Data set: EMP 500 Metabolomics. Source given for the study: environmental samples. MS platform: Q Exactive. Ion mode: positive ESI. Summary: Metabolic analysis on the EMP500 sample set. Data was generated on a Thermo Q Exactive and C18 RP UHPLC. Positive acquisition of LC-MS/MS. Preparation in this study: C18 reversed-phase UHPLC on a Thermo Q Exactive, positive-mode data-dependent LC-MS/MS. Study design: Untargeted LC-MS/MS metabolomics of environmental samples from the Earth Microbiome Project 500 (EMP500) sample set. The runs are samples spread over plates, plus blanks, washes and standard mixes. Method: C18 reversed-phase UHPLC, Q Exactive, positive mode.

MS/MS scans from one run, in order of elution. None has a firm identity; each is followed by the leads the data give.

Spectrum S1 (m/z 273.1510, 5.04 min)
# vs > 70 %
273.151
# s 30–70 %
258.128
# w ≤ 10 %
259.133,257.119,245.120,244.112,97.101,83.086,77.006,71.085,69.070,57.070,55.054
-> Tentative composition C15H18FN4+. A better scan would help confirm this. Confidence 0.70.
Assigned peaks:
273.151 = precursor
258.128 = C14H15FN4+•
245.120 = C13H14FN4+
97.101 = C7H13+
83.086 = C6H11+
69.070 = C5H9+

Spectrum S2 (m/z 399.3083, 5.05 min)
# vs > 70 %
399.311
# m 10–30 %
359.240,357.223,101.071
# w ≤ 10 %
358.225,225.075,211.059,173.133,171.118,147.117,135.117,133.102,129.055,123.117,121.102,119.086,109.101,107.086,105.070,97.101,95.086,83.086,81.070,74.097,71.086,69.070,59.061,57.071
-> Fragments with one fitting formula: 173.133 C13H17+, 171.118 C13H15+, 147.117 C11H15+, 135.117 C10H15+, 133.102 C10H13+, 129.055 C6H9O3+, 123.117 C9H15+, 121.102 C9H13+, 119.086 C9H11+, 109.101 C8H13+, 107.086 C8H11+, 105.070 C8H9+, 101.071 C4H9N2O+, 97.101 C7H13+, 95.086 C7H11+, 83.086 C6H11+, 81.070 C6H9+, 74.097 C4H12N+, 71.086 C5H11+, 69.070 C5H9+, 59.061 C2H7N2+, 57.071 C4H9+.

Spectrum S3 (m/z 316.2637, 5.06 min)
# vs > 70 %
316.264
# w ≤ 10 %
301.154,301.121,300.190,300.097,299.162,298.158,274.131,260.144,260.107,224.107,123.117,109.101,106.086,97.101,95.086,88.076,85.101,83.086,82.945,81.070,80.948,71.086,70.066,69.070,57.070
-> Tentative composition C21H34NO+. Another ion of the same compound would help confirm this.

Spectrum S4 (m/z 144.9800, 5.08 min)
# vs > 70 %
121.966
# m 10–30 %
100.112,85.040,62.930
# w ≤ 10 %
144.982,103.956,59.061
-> Reads as inorganic or metal-containing ion. A better scan would help confirm this. Confidence 0.77.

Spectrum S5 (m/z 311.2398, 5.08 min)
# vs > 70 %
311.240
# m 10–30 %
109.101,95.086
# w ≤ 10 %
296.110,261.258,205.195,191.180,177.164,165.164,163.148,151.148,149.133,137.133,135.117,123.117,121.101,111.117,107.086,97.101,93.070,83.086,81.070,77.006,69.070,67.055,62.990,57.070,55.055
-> Fragments with one fitting formula: 165.164 C12H21+, 163.148 C12H19+, 151.148 C11H19+, 149.133 C11H17+, 137.133 C10H17+, 135.117 C10H15+, 123.117 C9H15+, 121.101 C9H13+, 111.117 C8H15+, 109.101 C8H13+, 107.086 C8H11+, 97.101 C7H13+, 95.086 C7H11+, 93.070 C7H9+, 83.086 C6H11+, 81.070 C6H9+, 69.070 C5H9+, 67.055 C5H7+, 57.070 C4H9+, 55.055 C4H7+. Ranked ion formulas (unconfirmed): C19H35OS+ (100% of fragment height).

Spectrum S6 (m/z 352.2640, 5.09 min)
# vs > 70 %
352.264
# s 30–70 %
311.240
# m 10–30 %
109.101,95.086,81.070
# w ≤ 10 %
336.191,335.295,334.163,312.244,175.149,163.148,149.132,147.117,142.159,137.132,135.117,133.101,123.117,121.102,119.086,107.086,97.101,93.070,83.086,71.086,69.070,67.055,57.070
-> Fragments with one fitting formula: 163.148 C12H19+, 149.132 C11H17+, 147.117 C11H15+, 142.159 C9H20N+, 137.132 C10H17+, 135.117 C10H15+, 133.101 C10H13+, 123.117 C9H15+, 121.102 C9H13+, 119.086 C9H11+, 109.101 C8H13+, 107.086 C8H11+, 97.101 C7H13+, 95.086 C7H11+, 93.070 C7H9+, 83.086 C6H11+, 81.070 C6H9+, 71.086 C5H11+, 69.070 C5H9+, 67.055 C5H7+, 57.070 C4H9+.

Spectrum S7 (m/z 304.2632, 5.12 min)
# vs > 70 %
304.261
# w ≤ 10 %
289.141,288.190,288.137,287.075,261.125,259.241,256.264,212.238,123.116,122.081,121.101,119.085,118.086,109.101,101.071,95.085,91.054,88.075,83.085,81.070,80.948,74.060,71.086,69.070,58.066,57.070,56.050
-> Ranked ion formulas (unconfirmed): C20H34NO+ (66% of fragment height). Top candidate: [M+H]+ of C20H33NO. If C20H34NO+: fragments: 212.238 C14H30N+, 123.116 C9H15+, 121.101 C9H13+, 119.085 C9H11+, 109.101 C8H13+, 95.085 C7H11+, 91.054 C7H7+, 88.075 C4H10NO+, 83.085 C6H11+, 81.070 C6H9+, 74.060 C3H8NO+, 71.086 C5H11+, 69.070 C5H9+, 58.066 C3H8N+, 57.070 C4H9+, 56.050 C3H6N+.

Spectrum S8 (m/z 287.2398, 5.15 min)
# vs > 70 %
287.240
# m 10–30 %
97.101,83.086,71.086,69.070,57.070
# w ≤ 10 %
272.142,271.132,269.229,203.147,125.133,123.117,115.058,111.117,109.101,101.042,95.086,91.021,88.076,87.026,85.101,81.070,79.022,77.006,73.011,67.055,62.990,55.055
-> Fragments with one fitting formula: 125.133 C9H17+, 111.117 C8H15+, 97.101 C7H13+, 85.101 C6H13+, 83.086 C6H11+, 81.070 C6H9+, 71.086 C5H11+, 69.070 C5H9+, 67.055 C5H7+, 57.070 C4H9+, 55.055 C4H7+. Ranked ion formulas (unconfirmed): C17H35OS+ (93% of fragment height).

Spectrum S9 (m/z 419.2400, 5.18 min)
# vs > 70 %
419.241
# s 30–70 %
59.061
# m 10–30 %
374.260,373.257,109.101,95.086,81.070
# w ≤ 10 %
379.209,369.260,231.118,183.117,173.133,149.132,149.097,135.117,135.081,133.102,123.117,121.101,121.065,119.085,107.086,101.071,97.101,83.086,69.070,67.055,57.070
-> Tentative composition C22H36NaO6+. Another ion of the same compound would help confirm this. Confidence 0.67.
Assigned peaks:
419.241 = precursor
379.209 = C19H32NaO6+
183.117 = C14H15+
173.133 = C13H17+
149.132 = C11H17+
149.097 = C10H13O+
135.117 = C10H15+
135.081 = C9H11O+
133.102 = C10H13+
123.117 = C9H15+
121.101 = C9H13+
121.065 = C8H9O+
119.085 = C9H11+
109.101 = C8H13+
107.086 = C8H11+
97.101 = C7H13+
95.086 = C7H11+
83.086 = C6H11+
81.070 = C6H9+
69.070 = C5H9+
67.055 = C5H7+
57.070 = C4H9+

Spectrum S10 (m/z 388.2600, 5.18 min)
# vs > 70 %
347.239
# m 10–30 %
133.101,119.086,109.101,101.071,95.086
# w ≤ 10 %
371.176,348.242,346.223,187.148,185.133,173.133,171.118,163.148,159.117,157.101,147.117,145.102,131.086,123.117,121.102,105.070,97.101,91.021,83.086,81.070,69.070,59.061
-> Fragments with one fitting formula: 173.133 C13H17+, 159.117 C12H15+, 157.101 C12H13+, 147.117 C11H15+, 145.102 C11H13+, 133.101 C10H13+, 131.086 C10H11+, 123.117 C9H15+, 121.102 C9H13+, 119.086 C9H11+, 109.101 C8H13+, 105.070 C8H9+, 101.071 C4H9N2O+, 97.101 C7H13+, 95.086 C7H11+, 83.086 C6H11+, 81.070 C6H9+, 69.070 C5H9+, 59.061 C2H7N2+.

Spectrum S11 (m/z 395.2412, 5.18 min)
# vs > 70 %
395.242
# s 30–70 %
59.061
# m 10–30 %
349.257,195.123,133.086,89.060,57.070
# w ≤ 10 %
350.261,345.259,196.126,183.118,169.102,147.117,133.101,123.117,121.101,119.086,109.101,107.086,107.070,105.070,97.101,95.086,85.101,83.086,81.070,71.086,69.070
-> C20H36NaO6+; most likely C20H36O6 as [M+Na]+. No structure assigned. A better scan would help confirm this. Confidence 0.74.
Assigned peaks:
395.242 = precursor
195.123 = C8H19O5+
183.118 = C14H15+
169.102 = C13H13+
147.117 = C11H15+
133.101 = C10H13+
133.086 = C6H13O3+
123.117 = C9H15+
121.101 = C9H13+
119.086 = C9H11+
109.101 = C8H13+
107.086 = C8H11+
107.070 = C4H11O3+
105.070 = C8H9+
97.101 = C7H13+
95.086 = C7H11+
89.060 = C4H9O2+
85.101 = C6H13+
83.086 = C6H11+
81.070 = C6H9+
71.086 = C5H11+
69.070 = C5H9+
57.070 = C4H9+

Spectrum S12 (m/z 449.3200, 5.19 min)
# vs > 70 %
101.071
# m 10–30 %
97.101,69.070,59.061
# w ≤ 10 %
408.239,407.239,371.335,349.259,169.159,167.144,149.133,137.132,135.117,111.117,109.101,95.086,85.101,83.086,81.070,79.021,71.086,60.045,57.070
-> Ranked ion formulas (unconfirmed): C26H45N2O2S+ (87% of fragment height). Top candidate: [M+H]+ of C26H44N2O2S. If C26H45N2O2S+: assigned ions: 111.117 C8H15+, 109.101 C8H13+, 101.071 C4H9N2O+, 97.101 C7H13+, 95.086 C7H11+, 85.101 C6H13+, 83.086 C6H11+, 81.070 C6H9+, 79.021 C2H7OS+, 71.086 C5H11+, 69.070 C5H9+, 60.045 C2H6NO+, 59.061 C2H7N2+, 57.070 C4H9+.

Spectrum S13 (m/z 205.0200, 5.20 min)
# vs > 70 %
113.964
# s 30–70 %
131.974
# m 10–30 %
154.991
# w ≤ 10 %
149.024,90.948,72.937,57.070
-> Reads as inorganic or metal-containing ion. Confidence 0.80.

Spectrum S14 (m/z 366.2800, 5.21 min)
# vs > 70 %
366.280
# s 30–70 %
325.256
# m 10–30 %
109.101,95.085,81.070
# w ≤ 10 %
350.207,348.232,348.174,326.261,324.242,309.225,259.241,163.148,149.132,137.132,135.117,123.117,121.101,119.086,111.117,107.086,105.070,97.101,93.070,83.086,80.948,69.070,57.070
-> Fragments with one fitting formula: 163.148 C12H19+, 149.132 C11H17+, 137.132 C10H17+, 135.117 C10H15+, 123.117 C9H15+, 121.101 C9H13+, 119.086 C9H11+, 111.117 C8H15+, 109.101 C8H13+, 107.086 C8H11+, 97.101 C7H13+, 95.085 C7H11+, 93.070 C7H9+, 83.086 C6H11+, 81.070 C6H9+, 69.070 C5H9+, 57.070 C4H9+.

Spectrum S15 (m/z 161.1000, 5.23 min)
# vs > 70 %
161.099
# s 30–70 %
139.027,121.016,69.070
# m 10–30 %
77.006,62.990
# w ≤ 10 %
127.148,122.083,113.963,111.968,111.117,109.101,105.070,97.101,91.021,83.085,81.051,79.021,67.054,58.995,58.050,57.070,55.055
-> Tentative composition C8H17OS+. A better scan would help confirm this. Confidence 0.77.
Chance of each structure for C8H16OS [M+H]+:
0.16 1-sulfinyloctane, CCCCCCCC=S=O
0.03 3-butyl-1-oxido-2,3,4,5-tetrahydrothiophen-1-ium, CCCCC1CC[S+]([O-])C1
0.03 2,4,6-trimethylthiane 1-oxide, CC1CC(C)S(=O)C(C)C1
0.78 not listed
Assigned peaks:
161.099 = precursor
111.117 = C8H15+
97.101 = C7H13+
91.021 = C3H7OS+
83.085 = C6H11+
79.021 = C2H7OS+
77.006 = C2H5OS+
69.070 = C5H9+
62.990 = CH3OS+
57.070 = C4H9+
55.055 = C4H7+

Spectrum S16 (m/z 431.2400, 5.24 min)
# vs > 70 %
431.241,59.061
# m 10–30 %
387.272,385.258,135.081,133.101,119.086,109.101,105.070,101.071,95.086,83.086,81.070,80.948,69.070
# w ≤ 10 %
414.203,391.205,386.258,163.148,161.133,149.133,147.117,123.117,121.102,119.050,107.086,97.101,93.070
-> Tentative composition C23H36NaO6+. Another ion of the same compound would help confirm this.

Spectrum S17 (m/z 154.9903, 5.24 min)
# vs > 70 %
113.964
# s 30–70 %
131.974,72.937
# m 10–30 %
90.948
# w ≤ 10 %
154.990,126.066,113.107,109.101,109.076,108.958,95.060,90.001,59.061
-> Reads as inorganic or metal-containing ion. Confidence 0.80.

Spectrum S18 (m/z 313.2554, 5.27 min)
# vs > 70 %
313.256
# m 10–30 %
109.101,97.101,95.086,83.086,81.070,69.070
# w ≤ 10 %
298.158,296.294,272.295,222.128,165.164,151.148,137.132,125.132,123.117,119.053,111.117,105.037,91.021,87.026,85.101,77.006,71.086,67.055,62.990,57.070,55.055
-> Fragments with one fitting formula: 165.164 C12H21+, 151.148 C11H19+, 137.132 C10H17+, 125.132 C9H17+, 123.117 C9H15+, 111.117 C8H15+, 109.101 C8H13+, 97.101 C7H13+, 95.086 C7H11+, 85.101 C6H13+, 83.086 C6H11+, 81.070 C6H9+, 71.086 C5H11+, 69.070 C5H9+, 67.055 C5H7+, 57.070 C4H9+, 55.055 C4H7+. Ranked ion formulas (unconfirmed): C19H37OS+ (87% of fragment height).

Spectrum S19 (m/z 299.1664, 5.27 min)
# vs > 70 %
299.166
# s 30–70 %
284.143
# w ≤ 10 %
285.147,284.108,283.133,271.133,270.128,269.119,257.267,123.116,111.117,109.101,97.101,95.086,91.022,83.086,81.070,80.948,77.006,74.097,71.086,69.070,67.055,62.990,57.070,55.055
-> Fragments with one fitting formula: 123.116 C9H15+, 111.117 C8H15+, 109.101 C8H13+, 97.101 C7H13+, 95.086 C7H11+, 83.086 C6H11+, 81.070 C6H9+, 69.070 C5H9+, 57.070 C4H9+.
